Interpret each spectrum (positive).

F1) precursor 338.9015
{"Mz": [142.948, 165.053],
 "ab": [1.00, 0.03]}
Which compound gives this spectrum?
Likely inorganic or metal-containing ion.

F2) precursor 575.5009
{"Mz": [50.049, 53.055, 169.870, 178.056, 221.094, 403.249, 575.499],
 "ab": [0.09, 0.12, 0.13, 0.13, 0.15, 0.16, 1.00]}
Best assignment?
Ion formula C35H68NaO4+; adduct and structure open. This ion alone may not settle the call.

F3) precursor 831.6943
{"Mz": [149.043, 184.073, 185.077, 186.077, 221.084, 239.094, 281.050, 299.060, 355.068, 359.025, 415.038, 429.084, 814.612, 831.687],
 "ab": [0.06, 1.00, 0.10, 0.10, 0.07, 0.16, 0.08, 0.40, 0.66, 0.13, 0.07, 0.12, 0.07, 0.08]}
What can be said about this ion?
Likely siloxane background ion.

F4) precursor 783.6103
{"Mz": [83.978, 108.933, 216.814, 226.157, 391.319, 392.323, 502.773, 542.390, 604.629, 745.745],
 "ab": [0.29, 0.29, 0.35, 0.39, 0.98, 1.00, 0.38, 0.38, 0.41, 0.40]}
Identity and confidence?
Ion formula probably C45H85NO7P+. The selected precursor is its M+1 isotope peak.

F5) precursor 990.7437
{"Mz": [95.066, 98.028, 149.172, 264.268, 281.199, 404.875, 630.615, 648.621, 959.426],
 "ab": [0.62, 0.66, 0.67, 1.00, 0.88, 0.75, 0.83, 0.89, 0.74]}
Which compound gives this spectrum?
Ion formula probably C54H104NO14+.

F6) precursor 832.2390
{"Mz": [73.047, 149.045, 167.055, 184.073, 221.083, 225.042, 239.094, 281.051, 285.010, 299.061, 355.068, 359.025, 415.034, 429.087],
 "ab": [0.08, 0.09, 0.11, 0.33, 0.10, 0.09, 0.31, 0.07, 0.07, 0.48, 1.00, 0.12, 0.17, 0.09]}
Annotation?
Likely siloxane background ion.

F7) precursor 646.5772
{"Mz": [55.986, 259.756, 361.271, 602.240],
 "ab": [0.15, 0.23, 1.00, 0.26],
 "assignment": ["", "", "C23H37O3+", ""]}
Identity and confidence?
Ion formula probably C41H76NO4+.

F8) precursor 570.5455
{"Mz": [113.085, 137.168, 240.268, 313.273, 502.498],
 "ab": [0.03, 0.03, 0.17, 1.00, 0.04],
 "assignment": ["", "", "C16H34N+", "C19H37O3+", ""]}
Annotation?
Ion formula probably C35H72NO4+.

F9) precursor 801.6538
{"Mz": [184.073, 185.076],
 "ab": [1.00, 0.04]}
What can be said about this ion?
Likely the lipid PC O-38:2 (C46H90NO7P, [M+H]+). The selected precursor is its M+1 isotope peak.

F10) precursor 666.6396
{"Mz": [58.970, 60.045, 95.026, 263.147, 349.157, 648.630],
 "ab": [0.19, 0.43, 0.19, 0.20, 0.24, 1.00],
 "assignment": ["", "C2H6NO+", "", "", "", "C42H82NO3+ (H2O lost)"]}
What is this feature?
Ion C42H84NO4+, likely [M+H]+ of C42H83NO4; structure open.

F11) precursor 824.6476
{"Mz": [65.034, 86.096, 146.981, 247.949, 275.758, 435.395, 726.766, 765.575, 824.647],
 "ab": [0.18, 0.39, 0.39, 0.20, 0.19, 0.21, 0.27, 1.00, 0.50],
 "assignment": ["", "C5H12N+", "C2H5NaO4P+", "", "", "", "", "C43H83NaO7P+ (C3H9N lost)", "precursor"]}
Which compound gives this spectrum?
Tentatively the lipid PC O-38:1 (C46H92NO7P, [M+Na]+).

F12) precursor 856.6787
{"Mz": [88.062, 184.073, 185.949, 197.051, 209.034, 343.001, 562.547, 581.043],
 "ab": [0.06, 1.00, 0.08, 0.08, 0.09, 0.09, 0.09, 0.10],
 "assignment": ["", "C5H15NO4P+", "", "", "", "", "", ""]}
Which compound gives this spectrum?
Ion formula probably C49H95NO8P+. Likely class: Glycerophospholipids.

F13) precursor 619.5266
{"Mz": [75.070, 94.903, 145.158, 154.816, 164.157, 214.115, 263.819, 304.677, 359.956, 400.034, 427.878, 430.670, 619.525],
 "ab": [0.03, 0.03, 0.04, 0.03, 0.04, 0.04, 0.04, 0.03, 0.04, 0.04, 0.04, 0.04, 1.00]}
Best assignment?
Ion formula C37H72NaO5+; adduct and structure open. This ion alone may not settle the call.

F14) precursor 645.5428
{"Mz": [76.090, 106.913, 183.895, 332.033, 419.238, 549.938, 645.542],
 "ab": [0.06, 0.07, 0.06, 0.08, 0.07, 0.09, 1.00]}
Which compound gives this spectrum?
Ion formula C39H74NaO5+; adduct and structure open. This ion alone may not settle the call.

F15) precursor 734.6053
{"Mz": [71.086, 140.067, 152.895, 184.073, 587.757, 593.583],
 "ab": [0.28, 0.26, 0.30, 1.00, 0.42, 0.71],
 "assignment": ["C5H11+", "", "", "C5H15NO4P+", "", "C39H77O3+"]}
What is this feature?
Ion formula probably C41H85NO7P+. Likely class: Glycerophospholipids.

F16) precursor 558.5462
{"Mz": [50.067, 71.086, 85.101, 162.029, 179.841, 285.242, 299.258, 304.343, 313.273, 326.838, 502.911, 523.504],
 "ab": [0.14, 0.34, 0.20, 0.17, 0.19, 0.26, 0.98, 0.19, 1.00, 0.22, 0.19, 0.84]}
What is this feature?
Ion formula probably C34H72NO4+. This ion alone may not settle the call.

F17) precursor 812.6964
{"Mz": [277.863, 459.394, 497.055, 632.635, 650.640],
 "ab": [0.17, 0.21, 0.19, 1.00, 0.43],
 "assignment": ["", "", "", "C42H82NO2+", "C42H84NO3+"]}
Best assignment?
Ion C48H94NO8+, likely [M+H]+ of C48H93NO8; structure open.

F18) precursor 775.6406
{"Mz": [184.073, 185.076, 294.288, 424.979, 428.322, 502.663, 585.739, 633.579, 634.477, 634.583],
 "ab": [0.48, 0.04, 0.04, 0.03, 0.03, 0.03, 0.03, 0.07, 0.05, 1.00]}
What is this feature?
Ion formula C44H89NO7P+; adduct and structure open. The selected precursor is its M+1 isotope peak.

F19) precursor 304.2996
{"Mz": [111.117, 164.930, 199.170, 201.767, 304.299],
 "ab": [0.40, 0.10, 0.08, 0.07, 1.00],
 "assignment": ["C8H15+", "", "", "", "precursor"]}
Which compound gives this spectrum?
Ion formula probably C21H38N+.

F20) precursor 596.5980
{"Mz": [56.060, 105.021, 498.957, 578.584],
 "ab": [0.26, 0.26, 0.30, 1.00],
 "assignment": ["", "", "", "C38H76NO2+ (H2O lost)"]}
Which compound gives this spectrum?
Tentatively the lipid Cer 38:0;O2 (C38H77NO3, [M+H]+).

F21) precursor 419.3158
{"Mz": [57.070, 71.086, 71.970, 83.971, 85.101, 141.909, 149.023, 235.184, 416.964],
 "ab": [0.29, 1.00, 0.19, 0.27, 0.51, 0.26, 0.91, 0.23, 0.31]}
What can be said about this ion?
Formula candidates: C26H43O4+ 0.64. If right, neutral C26H42O4, [M+H]+. Assuming C26H43O4+: peaks explained: 149.023 C8H5O3+, 85.101 C6H13+, 71.086 C5H11+, 57.070 C4H9+. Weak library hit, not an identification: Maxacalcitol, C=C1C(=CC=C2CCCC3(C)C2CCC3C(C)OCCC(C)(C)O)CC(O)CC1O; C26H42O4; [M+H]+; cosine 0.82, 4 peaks.

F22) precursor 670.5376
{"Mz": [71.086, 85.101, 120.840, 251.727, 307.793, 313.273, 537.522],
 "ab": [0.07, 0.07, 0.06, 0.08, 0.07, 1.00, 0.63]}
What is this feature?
Formula candidates: C42H72NO5+ 0.15; C37H72N3O7+ 0.09.

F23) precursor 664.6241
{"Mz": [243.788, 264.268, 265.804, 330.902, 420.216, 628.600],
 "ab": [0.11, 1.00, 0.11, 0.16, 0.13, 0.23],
 "assignment": ["", "C18H34N+", "", "", "", "C42H78NO2+ (2 H2O lost)"]}
What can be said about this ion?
Likely the lipid Cer 42:2;O3 (C42H81NO4, [M+H]+).

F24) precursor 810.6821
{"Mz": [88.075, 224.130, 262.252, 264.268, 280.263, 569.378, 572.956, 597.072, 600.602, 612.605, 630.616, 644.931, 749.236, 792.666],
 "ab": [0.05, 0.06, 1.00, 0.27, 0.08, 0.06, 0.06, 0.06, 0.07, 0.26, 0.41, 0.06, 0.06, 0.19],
 "assignment": ["C4H10NO+", "", "C18H32N+", "C18H34N+", "C18H34NO+", "", "", "", "", "C42H78NO+", "C42H80NO2+", "", "", "C48H90NO7+ (H2O lost)"]}
Annotation?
Likely the lipid HexCer 42:2;O2 (C48H91NO8, [M+H]+).

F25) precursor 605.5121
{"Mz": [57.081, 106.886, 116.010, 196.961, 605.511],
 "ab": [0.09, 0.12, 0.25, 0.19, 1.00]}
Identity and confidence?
Ion formula C36H70NaO5+; adduct and structure open. This ion alone may not settle the call.

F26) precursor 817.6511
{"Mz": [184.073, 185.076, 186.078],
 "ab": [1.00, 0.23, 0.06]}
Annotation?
Lipid PC 38:1 (C46H90NO8P, [M+H]+); chains and positions are not fixed. The selected precursor is its M+1 isotope peak.

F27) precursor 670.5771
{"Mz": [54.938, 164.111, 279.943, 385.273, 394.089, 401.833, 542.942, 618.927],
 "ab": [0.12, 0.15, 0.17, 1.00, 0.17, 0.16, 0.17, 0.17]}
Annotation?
Ion formula probably C43H76NO4+.

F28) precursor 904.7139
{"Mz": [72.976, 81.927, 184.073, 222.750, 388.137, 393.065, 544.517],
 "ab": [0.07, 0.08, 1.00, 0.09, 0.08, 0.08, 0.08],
 "assignment": ["", "", "C5H15NO4P+", "", "", "", ""]}
What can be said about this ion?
Likely the lipid PC O-46:6 (C54H98NO7P, [M+H]+).

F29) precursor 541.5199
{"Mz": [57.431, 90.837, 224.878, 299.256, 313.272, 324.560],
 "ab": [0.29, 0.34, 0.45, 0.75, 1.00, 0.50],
 "assignment": ["", "", "", "C18H35O3+", "C19H37O3+", ""]}
What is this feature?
Ion formula probably C34H69O4+.

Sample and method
Organism: Homo sapiens
Instrument: Thermo Q Exactive Orbitrap
Material: prostate cancer cells
Genotype: empty vector control
Strain: CWR22res
Extract: butanol-methanol 1:1
Sample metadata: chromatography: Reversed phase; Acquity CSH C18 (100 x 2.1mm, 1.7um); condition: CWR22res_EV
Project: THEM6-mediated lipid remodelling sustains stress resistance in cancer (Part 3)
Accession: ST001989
